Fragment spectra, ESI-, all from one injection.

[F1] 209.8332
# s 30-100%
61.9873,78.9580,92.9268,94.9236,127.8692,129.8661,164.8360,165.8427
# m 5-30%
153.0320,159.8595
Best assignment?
Likely inorganic or metal-containing ion. Estimated probability 0.80. Observed at 408 s. CE 40.

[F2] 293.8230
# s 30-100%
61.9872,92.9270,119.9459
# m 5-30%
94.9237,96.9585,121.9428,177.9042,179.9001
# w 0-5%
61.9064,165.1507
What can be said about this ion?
Likely inorganic or metal-containing ion. Estimated probability 0.80. Observed at 408 s. CE 40.

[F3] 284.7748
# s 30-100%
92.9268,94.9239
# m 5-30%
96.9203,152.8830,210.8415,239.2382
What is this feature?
Likely inorganic or metal-containing ion. Estimated probability 0.80. Observed at 408 s. CE 40.

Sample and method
Organism or sample type: Homo sapiens
Mass spectrometer: Thermo Q Exactive HF-X Orbitrap
Run details: material: gastric cancer cells; strain: SNU-668 Erastin-resistant; genotype: ESRP1 knockdown (shRNA); method: negative ion mode; chromatography: Reversed phase; ACQUITY UPLC HSS T3 (100 x 2.1 mm, 1.8 µm)
Dataset: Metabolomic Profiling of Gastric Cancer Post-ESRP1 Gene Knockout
